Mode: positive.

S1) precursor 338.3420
55.0548 178 C4H7+
57.0704 388 C4H9+
69.0703 607 C5H9+
71.0859 355 C5H11+
81.0701 351 C6H9+
83.0857 561 C6H11+
95.0856 425 C7H11+
97.0649 166 C6H9O+
97.1013 559 C7H13+
100.0760 209 C5H10NO+
107.0856 157 C8H11+
109.1013 304 C8H13+
111.0806 156 C7H11O+
111.1169 290 C8H15+
114.0915 195 C6H12NO+
121.1014 292 C9H13+
123.1170 160 C9H15+
135.1170 306 C10H15+
149.1325 219 C11H17+
303.3047 259 C22H39+ (loss of H2O + NH3)
321.3155 349 C22H41O+ (loss of NH3)
338.3419 999 precursor
Assignment: C22H44NO+; most likely C22H43NO as [M+H]+. No structure assigned. Class: Fatty Acyls. Retention 703 s.

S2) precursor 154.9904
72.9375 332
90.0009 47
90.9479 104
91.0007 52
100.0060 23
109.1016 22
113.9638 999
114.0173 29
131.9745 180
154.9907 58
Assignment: Reads as inorganic or metal-containing ion. Retention 693 s.

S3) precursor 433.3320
57.0705 656 C4H9+
71.0859 999 C5H11+
76.0000 25
85.1014 850 C6H13+
99.1169 33
132.0546 24
149.0236 641 C8H5O3+
167.0338 26
226.9181 26
369.2417 35
Assignment: C27H45O4+; most likely C27H44O4 as [M+H]+. No structure assigned. Class: Benzene and substituted derivatives. Retention 697 s.
Chance of each structure for C27H44O4 [M+H]+: CC(C)CCCCCCCOC(=O)c1ccccc1C(=O)OCCCCCCC(C)C: 0.14; 2-O-decyl 1-O-nonyl benzene-1,2-dicarboxylate, CCCCCCCCCCOC(=O)c1ccccc1C(=O)OCCCCCCCCC: 0.09; other: 0.77

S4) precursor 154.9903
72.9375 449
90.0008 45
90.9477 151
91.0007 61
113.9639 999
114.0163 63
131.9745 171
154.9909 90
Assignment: Reads as inorganic or metal-containing ion. Retention 699 s.

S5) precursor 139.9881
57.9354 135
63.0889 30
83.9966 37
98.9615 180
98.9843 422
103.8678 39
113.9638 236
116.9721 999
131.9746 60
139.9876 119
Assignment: Reads as inorganic or metal-containing ion. Retention 691 s.

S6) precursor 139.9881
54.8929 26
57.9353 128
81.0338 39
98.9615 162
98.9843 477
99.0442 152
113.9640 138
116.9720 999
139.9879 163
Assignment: Reads as inorganic or metal-containing ion. Retention 685 s.

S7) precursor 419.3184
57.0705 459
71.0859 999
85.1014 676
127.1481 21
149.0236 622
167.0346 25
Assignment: By mass alone: 85.1014 C6H13+, 71.0859 C5H11+, 57.0705 C4H9+. Formula candidates: C23H47O4S+, score 0.09. Retention 684 s.

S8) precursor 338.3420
55.0548 178 C4H7+
57.0704 102 C4H9+
60.0449 999 C2H6NO+
67.0547 139 C5H7+
69.0703 396 C5H9+
81.0702 254 C6H9+
83.0858 348 C6H11+
95.0855 205 C7H11+
97.1013 373 C7H13+
109.1012 281 C8H13+
111.1168 118 C8H15+
123.1171 140 C9H15+
133.1011 121 C10H13+
142.1594 402 C9H20N+
147.1169 132 C11H15+
161.1328 169 C12H17+
172.1337 153
245.2271 159
263.2370 279
280.2642 456 C18H34NO+ (loss of C4H10)
298.2745 859
322.2747 150
Assignment: C22H44NO+; most likely C22H43NO as [M+H]+. No structure assigned. Retention 695 s.

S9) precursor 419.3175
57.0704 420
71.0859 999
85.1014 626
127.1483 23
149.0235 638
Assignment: By mass alone: 85.1014 C6H13+, 71.0859 C5H11+, 57.0704 C4H9+. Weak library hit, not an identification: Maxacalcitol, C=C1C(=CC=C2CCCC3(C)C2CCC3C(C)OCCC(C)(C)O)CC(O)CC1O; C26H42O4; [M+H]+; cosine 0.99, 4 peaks. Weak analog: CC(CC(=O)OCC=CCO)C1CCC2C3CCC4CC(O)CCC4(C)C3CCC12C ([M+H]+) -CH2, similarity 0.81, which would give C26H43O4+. Retention 715 s.

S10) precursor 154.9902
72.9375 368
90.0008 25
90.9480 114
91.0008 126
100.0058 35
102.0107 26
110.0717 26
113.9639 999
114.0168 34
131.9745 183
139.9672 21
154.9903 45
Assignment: Likely iron adduct ion: FeC4H7N2O+. Retention 688 s.

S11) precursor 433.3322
57.0704 523 C4H9+
71.0859 999 C5H11+
85.1014 726 C6H13+
91.0579 22
94.1229 24
99.1173 23
149.0237 706 C8H5O3+
171.0121 21
Assignment: C27H45O4+; most likely C27H44O4 as [M+H]+. No structure assigned. Class: Benzene and substituted derivatives. Retention 692 s.
Chance of each structure for C27H44O4 [M+H]+: CC(C)CCCCCCCOC(=O)c1ccccc1C(=O)OCCCCCCC(C)C: 0.14; 2-O-decyl 1-O-nonyl benzene-1,2-dicarboxylate, CCCCCCCCCCOC(=O)c1ccccc1C(=O)OCCCCCCCCC: 0.09; other: 0.77

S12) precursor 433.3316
57.0704 625 C4H9+
71.0859 999 C5H11+
80.9482 107
85.1014 799 C6H13+
94.0699 23
127.1483 24
145.1786 23
149.0235 598 C8H5O3+
157.9310 26
229.7815 25
426.8035 27
Assignment: C27H45O4+; most likely C27H44O4 as [M+H]+. No structure assigned. Class: Benzene and substituted derivatives. Retention 687 s.
Chance of each structure for C27H44O4 [M+H]+: CC(C)CCCCCCCOC(=O)c1ccccc1C(=O)OCCCCCCC(C)C: 0.14; 2-O-decyl 1-O-nonyl benzene-1,2-dicarboxylate, CCCCCCCCCCOC(=O)c1ccccc1C(=O)OCCCCCCCCC: 0.09; other: 0.77

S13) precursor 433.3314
57.0704 615 C4H9+
71.0859 999 C5H11+
85.1014 790 C6H13+
127.1480 24
133.0945 20
149.0235 617 C8H5O3+
167.0338 21
276.8762 26
329.7153 21
334.2036 23
Assignment: C27H45O4+; most likely C27H44O4 as [M+H]+. No structure assigned. Class: Benzene and substituted derivatives. Retention 703 s.
Chance of each structure for C27H44O4 [M+H]+: CC(C)CCCCCCCOC(=O)c1ccccc1C(=O)OCCCCCCC(C)C: 0.14; 2-O-decyl 1-O-nonyl benzene-1,2-dicarboxylate, CCCCCCCCCCOC(=O)c1ccccc1C(=O)OCCCCCCCCC: 0.09; other: 0.77

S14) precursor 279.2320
57.0705 184 C4H9+
67.0546 352 C5H7+
69.0704 103 C5H9+
81.0702 760 C6H9+
83.0854 58 C6H11+
93.0700 76 C7H9+
95.0857 535 C7H11+
107.0853 74 C8H11+
109.1012 395 C8H13+
121.1015 95 C9H13+
123.1171 213 C9H15+
127.1116 60 C8H15O+
135.1171 110 C10H15+
137.1328 61 C10H17+
149.0237 999
149.1325 67 C11H17+
155.1431 79 C10H19O+
159.1181 57
169.1227 394 C10H17O2+
247.7486 55
247.9912 59
279.2309 321 precursor
Assignment: Composition C18H31O2+; not identified further. Class: Fatty Acyls. Retention 688 s.

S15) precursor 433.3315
57.0704 634 C4H9+
71.0859 999 C5H11+
85.1014 814 C6H13+
86.8731 22
99.1167 37
149.0235 679 C8H5O3+
156.1776 26
167.0333 32
219.2446 29
240.7719 27
263.8285 26
Assignment: C27H45O4+; most likely C27H44O4 as [M+H]+. No structure assigned. Class: Benzene and substituted derivatives. Retention 708 s.
Chance of each structure for C27H44O4 [M+H]+: CC(C)CCCCCCCOC(=O)c1ccccc1C(=O)OCCCCCCC(C)C: 0.14; 2-O-decyl 1-O-nonyl benzene-1,2-dicarboxylate, CCCCCCCCCCOC(=O)c1ccccc1C(=O)OCCCCCCCCC: 0.09; other: 0.77

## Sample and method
Mass spectrometer: Q Exactive
Method: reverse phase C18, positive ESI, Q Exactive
Material: Burger
Extract: methanol-water 1:1
Study: Burger ingredients common human diet
Keywords: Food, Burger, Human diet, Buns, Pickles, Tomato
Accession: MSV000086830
